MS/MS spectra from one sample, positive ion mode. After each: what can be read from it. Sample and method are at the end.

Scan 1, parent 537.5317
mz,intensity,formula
254.2442,52,
281.2940,336,C18H37N2+
282.2791,999,C18H36NO+
283.2825,160,
299.3030,494,
537.5317,67,C34H69N2O2+ (precursor)
ID: Tentatively N-[2-(hexadecanoylamino)ethyl]hexadecanamide, CCCCCCCCCCCCCCCC(=O)NCCNC(=O)CCCCCCCCCCCCCCC or a related isomer (C34H68N2O2, [M+H]+). Class: Fatty Acyls. Retention time: 9.0 min.
Chance of each structure for C34H68N2O2 [M+H]+: N-[2-(hexadecanoylamino)ethyl]hexadecanamide, CCCCCCCCCCCCCCCC(=O)NCCNC(=O)CCCCCCCCCCCCCCC (68%); none of these (32%)

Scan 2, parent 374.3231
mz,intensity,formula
149.0593,47,
255.2307,999,C16H31O2+
256.2351,217,
374.3250,152,C21H44NO4+ (precursor)
ID: Tentatively bis(2-hydroxyethyl)-methyl-(2-tetradecanoyloxyethyl)azanium, CCCCCCCCCCCCCC(=O)OCC[N+](C)(CCO)CCO or a related isomer (C21H44NO4, [M]+). Retention time: 5.4 min.
Chance of each structure for C21H44NO4 [M]+: bis(2-hydroxyethyl)-methyl-(2-tetradecanoyloxyethyl)azanium, CCCCCCCCCCCCCC(=O)OCC[N+](C)(CCO)CCO (51%); none of these (49%)

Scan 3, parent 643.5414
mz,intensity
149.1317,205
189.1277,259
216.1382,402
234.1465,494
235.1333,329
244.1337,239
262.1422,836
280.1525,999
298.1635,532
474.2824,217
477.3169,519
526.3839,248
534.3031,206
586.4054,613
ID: No confident formula. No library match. Retention time: 8.3 min.

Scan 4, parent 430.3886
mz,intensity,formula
311.2943,999,C20H39O2+
312.2969,252,
313.2986,37,
430.3886,226,C25H52NO4+ (precursor)
ID: Tentatively bis(2-hydroxyethyl)-methyl-(2-octadecanoyloxyethyl)azanium, CCCCCCCCCCCCCCCCCC(=O)OCC[N+](C)(CCO)CCO or a related isomer (C25H52NO4, [M]+). Retention time: 6.6 min.
Chance of each structure: bis(2-hydroxyethyl)-methyl-(2-octadecanoyloxyethyl)azanium, CCCCCCCCCCCCCCCCCC(=O)OCC[N+](C)(CCO)CCO as [M]+ (62%); 2-(2-prop-2-enoxyethoxy)ethyl octadecanoate, C=CCOCCOCCOC(=O)CCCCCCCCCCCCCCCCC as [M+NH4]+ (4%); 2-[2-[2-(methylamino)ethoxy]ethoxy]ethyl octadecanoate, CCCCCCCCCCCCCCCCCC(=O)OCCOCCOCCNC as [M+H]+ (3%); none of these (31%)

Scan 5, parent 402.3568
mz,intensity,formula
283.2630,999,C18H35O2+
284.2660,171,
285.2700,30,
402.3568,155,C23H48NO4+ (precursor)
ID: Likely 2-hexadecanoyloxyethyl-bis(2-hydroxyethyl)-methylazanium, CCCCCCCCCCCCCCCC(=O)OCC[N+](C)(CCO)CCO or a close isomer (C23H48NO4, [M]+). Retention time: 6.0 min.
Chance of each structure: 2-hexadecanoyloxyethyl-bis(2-hydroxyethyl)-methylazanium, CCCCCCCCCCCCCCCC(=O)OCC[N+](C)(CCO)CCO as [M]+ (70%); 2-[2-[2-(methylamino)ethoxy]ethoxy]ethyl hexadecanoate, CCCCCCCCCCCCCCCC(=O)OCCOCCOCCNC as [M+H]+ (3%); none of these (27%)

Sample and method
Source: Solanum lycopersicum
Acquired on: maXis
Preparation in this study: Tissue extracted in 2:2:1 ethyl acetate:methanol:water with bead beating, dried, resuspended in 9:1 methanol:water; C18 Kinetex UHPLC, water/acetonitrile formic acid gradient, Bruker maXis QTOF ESI positive DDA.
Material: petiole
Method: maXis QTOF, C18, positive mode
Title: 3D Nightshade MaXis
